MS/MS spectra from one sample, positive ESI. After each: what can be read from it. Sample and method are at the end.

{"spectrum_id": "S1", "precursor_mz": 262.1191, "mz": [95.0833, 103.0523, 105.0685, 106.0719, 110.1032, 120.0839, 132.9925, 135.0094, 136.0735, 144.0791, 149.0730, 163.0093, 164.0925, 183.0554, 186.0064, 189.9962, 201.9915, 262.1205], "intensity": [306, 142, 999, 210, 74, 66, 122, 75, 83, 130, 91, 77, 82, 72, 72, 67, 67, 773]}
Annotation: Fragments with one fitting formula: 144.0791 C10H10N+. Tentative formulas, best first: C13H16N3O3+ (score 0.08, explains 48%). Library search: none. Elutes at 445 s.

{"spectrum_id": "S2", "precursor_mz": 135.0785, "mz": [95.0466, 104.0590, 105.0683, 107.0822, 108.0841, 111.0064, 119.0586, 120.0422], "intensity": [47, 66, 999, 188, 36, 84, 50, 273], "ion": ["", "", "C8H9+", "", "", "", "", ""]}
Annotation: Tentative composition C9H11O+. Estimated probability 0.58. Elutes at 530 s.

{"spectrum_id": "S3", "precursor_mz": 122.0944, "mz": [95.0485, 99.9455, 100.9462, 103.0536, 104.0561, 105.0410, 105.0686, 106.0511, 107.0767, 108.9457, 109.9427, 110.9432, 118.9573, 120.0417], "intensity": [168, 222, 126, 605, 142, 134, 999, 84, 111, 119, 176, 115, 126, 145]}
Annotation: Fragments with one fitting formula: 105.0686 C8H9+. No formula scored well. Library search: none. Elutes at 417 s.

{"spectrum_id": "S4", "precursor_mz": 344.2116, "mz": [97.0746, 105.0683, 106.0715, 115.0525, 117.0689, 143.0719, 144.0795, 145.0824, 155.0601, 201.1384, 202.1415, 344.2116], "intensity": [31, 228, 14, 12, 40, 34, 999, 89, 15, 848, 98, 330], "ion": ["", "C8H9+", "", "", "", "", "C10H10N+", "", "", "", "", "C23H26N3+ precursor"]}
Annotation: [M]+ of C23H26N3; best candidate, uncertain: Cc1c(C)[n+](CCc2c[nH]c3ccccc23)cn1CCc1ccccc1. Class: Indoles and derivatives. Estimated probability 0.56. Elutes at 429 s.
Candidates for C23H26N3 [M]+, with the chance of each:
- Cc1c(C)[n+](CCc2c[nH]c3ccccc23)cn1CCc1ccccc1: 0.56
- none of these: 0.44

{"spectrum_id": "S5", "precursor_mz": 468.1075, "mz": [101.0034, 139.0308, 155.9926, 178.0326, 180.0472, 190.0319, 227.0840, 261.0713, 271.0571, 272.0591, 295.0580, 297.0721, 333.0175, 363.0822, 450.0980, 451.1017, 452.0947, 468.1081], "intensity": [104, 156, 172, 105, 152, 467, 184, 106, 999, 155, 411, 166, 119, 171, 712, 162, 102, 139], "ion": ["", "C6H7N2S+", "C6H6NS2+", "C6H12NOS2+", "C9H10NOS+", "C7H12NOS2+", "", "", "", "", "", "", "C15H13N2OS3+", "", "", "", "", "C20H26N3O4S3+ precursor"]}
Annotation: Tentative composition C20H26N3O4S3+. Estimated probability 0.68. Elutes at 486 s.
Candidates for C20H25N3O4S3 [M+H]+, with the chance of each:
- COC(=O)C1(C)CSC(CC(O)C2CSC(C3CSC(c4ccccc4O)=N3)N2)=N1 (in silico): 0.11
- none of these: 0.89

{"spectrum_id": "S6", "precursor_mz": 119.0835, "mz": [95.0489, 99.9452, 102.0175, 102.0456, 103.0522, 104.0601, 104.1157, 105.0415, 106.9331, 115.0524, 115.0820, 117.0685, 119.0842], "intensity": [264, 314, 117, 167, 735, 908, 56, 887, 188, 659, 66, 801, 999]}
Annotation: Tentative composition C9H11+. Elutes at 527 s.

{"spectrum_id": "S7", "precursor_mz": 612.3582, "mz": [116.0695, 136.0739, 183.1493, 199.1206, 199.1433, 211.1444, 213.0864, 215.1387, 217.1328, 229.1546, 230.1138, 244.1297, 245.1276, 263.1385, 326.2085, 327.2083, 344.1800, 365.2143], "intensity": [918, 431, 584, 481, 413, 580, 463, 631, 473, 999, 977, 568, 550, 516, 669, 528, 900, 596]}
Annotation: Fragments with one fitting formula: 116.0695 C5H10NO2+. No formula scored well. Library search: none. Elutes at 386 s.

{"spectrum_id": "S8", "precursor_mz": 390.2383, "mz": [105.0674, 120.0791, 121.0839, 132.0794, 132.1003, 144.0800, 149.0230, 171.1495, 188.1432, 189.1471, 199.1440, 229.1545, 231.1483, 245.1646, 273.1584, 277.1541, 278.1580, 390.2384], "intensity": [91, 630, 77, 396, 85, 75, 90, 119, 999, 176, 127, 158, 120, 309, 172, 750, 156, 143], "ion": ["C8H9+", "C8H10N+", "", "C9H10N+", "C6H14NO2+", "C10H10N+", "C8H5O3+", "", "", "", "", "", "C14H19N2O+", "", "C16H21N2O2+", "", "", "C21H32N3O4+ precursor"]}
Annotation: Tentative composition C21H32N3O4+. A better scan would help confirm this. Estimated probability 0.76. Elutes at 385 s.

{"spectrum_id": "S9", "precursor_mz": 161.1055, "mz": [98.9722, 100.9418, 105.0670, 106.9893, 107.9479, 111.0555, 115.0533, 116.0614, 116.9615, 116.9768, 117.0553, 117.0717, 124.9669, 127.0527, 143.0726, 144.0805, 149.0678, 158.0953], "intensity": [96, 262, 117, 202, 166, 122, 249, 106, 125, 99, 345, 101, 104, 114, 197, 999, 101, 127], "ion": ["", "", "", "", "", "", "C9H7+", "", "", "", "", "", "", "", "", "C10H10N+", "", ""]}
Annotation: Tentative composition C10H13N2+. Class: Indoles and derivatives. Estimated probability 0.73. Elutes at 420 s.
Candidates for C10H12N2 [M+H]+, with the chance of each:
- Tryptamine, NCCc1c[nH]c2ccccc12: 0.07
- Anatabine, C1=CCC(c2cccnc2)NC1: 0.03
- none of these: 0.90

{"spectrum_id": "S10", "precursor_mz": 383.2227, "mz": [97.0744, 98.0772, 117.0693, 143.0715, 144.0795, 145.0826, 240.1492, 241.1516, 383.2229], "intensity": [325, 16, 19, 16, 999, 96, 382, 68, 483], "ion": ["C5H9N2+", "", "", "", "C10H10N+", "", "C15H18N3+", "", "C25H27N4+ precursor"]}
Annotation: Tentative composition C25H27N4+. Estimated probability 0.81. Elutes at 433 s.
Candidates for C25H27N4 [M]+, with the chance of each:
- Cc1c(C)[n+](CCc2c[nH]c3ccccc23)cn1CCc1c[nH]c2ccccc12: 0.30
- none of these: 0.70

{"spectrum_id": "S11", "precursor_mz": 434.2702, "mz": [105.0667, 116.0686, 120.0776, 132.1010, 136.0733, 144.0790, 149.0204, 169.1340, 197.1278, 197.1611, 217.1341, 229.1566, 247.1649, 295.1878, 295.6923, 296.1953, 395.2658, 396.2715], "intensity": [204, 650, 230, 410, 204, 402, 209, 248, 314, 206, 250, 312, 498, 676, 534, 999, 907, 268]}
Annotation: Fragments with one fitting formula: 116.0686 C5H10NO2+. No formula scored well. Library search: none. Elutes at 398 s.

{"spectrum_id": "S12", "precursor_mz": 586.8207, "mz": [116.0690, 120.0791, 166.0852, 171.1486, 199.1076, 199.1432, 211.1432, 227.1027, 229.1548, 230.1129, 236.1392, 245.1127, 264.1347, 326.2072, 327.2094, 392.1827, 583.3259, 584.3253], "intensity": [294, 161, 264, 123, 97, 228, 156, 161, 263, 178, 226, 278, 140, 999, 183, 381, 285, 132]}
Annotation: Fragments with one fitting formula: 171.1486 C9H19N2O+, 116.0690 C5H10NO2+. No formula scored well. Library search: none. Elutes at 384 s.

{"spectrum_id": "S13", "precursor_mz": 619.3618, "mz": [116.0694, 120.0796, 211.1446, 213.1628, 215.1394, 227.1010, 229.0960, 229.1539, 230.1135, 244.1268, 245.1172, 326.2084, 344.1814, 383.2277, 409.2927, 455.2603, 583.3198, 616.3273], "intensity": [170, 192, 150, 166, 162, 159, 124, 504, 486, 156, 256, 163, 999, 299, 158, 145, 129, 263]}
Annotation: Fragments with one fitting formula: 120.0796 C8H10N+, 116.0694 C5H10NO2+. Commonly read as 120.0796 (phenylalanine immonium), though other structures fit. No formula scored well. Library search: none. Elutes at 399 s.

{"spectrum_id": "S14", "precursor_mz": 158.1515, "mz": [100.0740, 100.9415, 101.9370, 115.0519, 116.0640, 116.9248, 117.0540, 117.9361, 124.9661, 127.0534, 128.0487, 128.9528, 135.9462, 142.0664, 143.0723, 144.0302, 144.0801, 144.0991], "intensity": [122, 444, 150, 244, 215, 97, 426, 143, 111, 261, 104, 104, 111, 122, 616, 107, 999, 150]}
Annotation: No formula scored well. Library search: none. Elutes at 432 s.

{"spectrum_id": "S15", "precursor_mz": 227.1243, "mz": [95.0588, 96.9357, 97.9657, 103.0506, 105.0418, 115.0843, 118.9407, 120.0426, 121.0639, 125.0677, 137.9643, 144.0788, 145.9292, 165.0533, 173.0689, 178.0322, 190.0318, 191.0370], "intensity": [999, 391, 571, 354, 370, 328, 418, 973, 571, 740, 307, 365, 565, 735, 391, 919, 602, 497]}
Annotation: No formula scored well. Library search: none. Elutes at 402 s.

{"spectrum_id": "S16", "precursor_mz": 301.2478, "mz": [95.0823, 101.1054, 105.0688, 129.1005, 130.0847, 131.1045, 134.0248, 140.1433, 144.0796, 147.1117, 148.1154, 155.1418, 164.0050, 171.0937, 190.0334, 202.2573, 259.9443, 301.2464], "intensity": [231, 61, 106, 779, 999, 54, 79, 83, 142, 549, 59, 92, 54, 66, 57, 267, 95, 172], "ion": ["", "C5H13N2+", "C8H9+", "C6H13N2O+", "C6H12NO2+", "", "", "C9H18N+", "C10H10N+", "C6H15N2O2+", "", "C10H19O+", "", "", "", "", "", "C16H33N2O3+ precursor"]}
Annotation: [M+H]+ of C16H32N2O3, probably Lys-C10:0, CCCCCCCCCC(=O)NC(CCCCN)C(=O)O. Class: Carboxylic acids and derivatives. Estimated probability 0.71. Elutes at 409 s.
Candidates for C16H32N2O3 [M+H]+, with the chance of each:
- Lys-C10:0, CCCCCCCCCC(=O)NC(CCCCN)C(=O)O: 0.71
- none of these: 0.29

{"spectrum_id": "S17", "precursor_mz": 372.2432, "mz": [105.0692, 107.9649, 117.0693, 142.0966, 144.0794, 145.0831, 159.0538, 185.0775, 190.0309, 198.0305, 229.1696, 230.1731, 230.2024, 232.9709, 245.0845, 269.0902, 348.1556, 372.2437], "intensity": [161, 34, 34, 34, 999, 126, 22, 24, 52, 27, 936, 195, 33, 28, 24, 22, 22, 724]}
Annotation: Fragments with one fitting formula: 144.0794 C10H10N+, 105.0692 C8H9+. No formula scored well. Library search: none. Elutes at 487 s.

{"spectrum_id": "S18", "precursor_mz": 301.1307, "mz": [97.0997, 103.0740, 105.0669, 110.0699, 115.0372, 129.0640, 130.0488, 133.0847, 143.0709, 144.0794, 145.0836, 147.0756, 151.1075, 160.0805, 170.0931, 221.1942, 232.0963, 301.1310], "intensity": [82, 86, 100, 51, 54, 94, 371, 55, 83, 297, 125, 102, 54, 52, 60, 55, 68, 999], "ion": ["C7H13+", "", "", "", "", "", "", "", "", "C10H10N+", "", "C8H12NaO+", "", "", "C10H13NNa+", "", "", "C18H18N2NaO+ precursor"]}
Annotation: C18H18N2NaO+; most likely C18H18N2O as [M+Na]+. No structure assigned. Another ion of the same compound would help confirm this. Estimated probability 0.80. Elutes at 439 s.

{"spectrum_id": "S19", "precursor_mz": 626.3273, "mz": [116.0684, 133.0832, 183.1489, 184.1547, 188.0445, 211.1441, 212.1457, 215.1400, 229.1552, 273.1341, 274.1380, 301.1297, 302.1306, 326.2078, 327.2090, 398.1823, 399.1816, 511.2673], "intensity": [207, 75, 601, 75, 62, 676, 73, 71, 209, 999, 168, 667, 101, 554, 143, 337, 66, 101], "ion": ["C5H10NO2+", "", "C10H19N2O+", "", "C9H6N3O2+", "", "", "C15H19O+", "C16H21O+", "", "", "C20H17N2O+", "", "", "", "", "C17H27N4O7+", ""]}
Annotation: C31H44N7O7+; most likely C31H43N7O7 as [M+H]+. No structure assigned. Estimated probability 0.82. Elutes at 416 s.

{"spectrum_id": "S20", "precursor_mz": 281.1375, "mz": [105.0679, 107.0841, 108.0871, 109.0622, 111.0412, 115.0501, 119.0595, 119.0840, 120.0423, 133.0637, 134.0960, 135.0791, 136.0829, 144.9519, 150.0358, 190.0325, 191.0356, 209.0103], "intensity": [209, 999, 79, 32, 85, 34, 120, 88, 52, 43, 35, 928, 98, 48, 85, 109, 39, 43], "ion": ["C8H9+", "C8H11+", "", "", "", "", "", "C9H11+", "", "C9H9O+", "", "C9H11O+", "", "", "", "", "", ""]}
Annotation: Ion formula C15H21O5+; adduct and structure open. A better scan would help confirm this. Estimated probability 0.96. Elutes at 529 s.

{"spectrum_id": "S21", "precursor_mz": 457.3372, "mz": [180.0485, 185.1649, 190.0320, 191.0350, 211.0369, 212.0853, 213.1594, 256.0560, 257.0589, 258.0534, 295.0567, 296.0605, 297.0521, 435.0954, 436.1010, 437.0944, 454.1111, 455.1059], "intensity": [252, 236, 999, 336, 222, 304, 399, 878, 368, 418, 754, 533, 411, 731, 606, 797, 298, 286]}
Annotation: Ion formula C23H45N4O5+; adduct and structure open. A better scan would help confirm this. Much of the strong signal is not assigned to this ion. Elutes at 420 s.

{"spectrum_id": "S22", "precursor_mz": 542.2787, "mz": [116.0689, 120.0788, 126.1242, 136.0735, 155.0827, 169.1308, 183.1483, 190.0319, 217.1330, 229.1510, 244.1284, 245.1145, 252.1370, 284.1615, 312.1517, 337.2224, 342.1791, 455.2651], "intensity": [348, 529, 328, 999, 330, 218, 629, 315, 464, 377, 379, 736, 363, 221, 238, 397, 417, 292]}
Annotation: Fragments with one fitting formula: 116.0689 C5H10NO2+. No formula scored well. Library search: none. Elutes at 415 s.

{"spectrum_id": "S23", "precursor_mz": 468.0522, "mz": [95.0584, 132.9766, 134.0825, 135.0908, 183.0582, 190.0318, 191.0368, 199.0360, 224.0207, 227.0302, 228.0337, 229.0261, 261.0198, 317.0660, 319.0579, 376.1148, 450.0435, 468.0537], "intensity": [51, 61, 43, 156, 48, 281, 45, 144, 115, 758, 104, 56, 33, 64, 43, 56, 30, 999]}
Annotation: Tentative formulas, best first: C18H18N3O8S2+ (score 0.32, explains 93%). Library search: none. Elutes at 431 s.

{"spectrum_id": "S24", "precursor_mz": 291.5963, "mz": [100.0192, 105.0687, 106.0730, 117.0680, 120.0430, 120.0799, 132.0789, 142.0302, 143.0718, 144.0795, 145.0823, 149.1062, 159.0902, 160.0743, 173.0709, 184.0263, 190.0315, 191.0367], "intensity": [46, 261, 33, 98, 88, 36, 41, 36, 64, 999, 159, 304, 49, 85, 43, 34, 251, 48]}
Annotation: No formula scored well. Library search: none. Elutes at 381 s.

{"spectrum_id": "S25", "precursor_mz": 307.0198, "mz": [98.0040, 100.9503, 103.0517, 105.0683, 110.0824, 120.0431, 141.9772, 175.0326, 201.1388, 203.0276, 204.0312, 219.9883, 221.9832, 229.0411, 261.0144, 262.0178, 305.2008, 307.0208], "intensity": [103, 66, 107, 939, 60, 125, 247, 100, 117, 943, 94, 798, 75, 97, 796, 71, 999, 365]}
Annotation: Ion formula C13H11N2O3S2+; adduct and structure open. Elutes at 427 s.

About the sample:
Organism: Xenorhabdus
MS platform: impact
Preparation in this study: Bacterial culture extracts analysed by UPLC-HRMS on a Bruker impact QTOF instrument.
Data set: Xenorhabdus Photorhabdus GoetheUni
MassIVE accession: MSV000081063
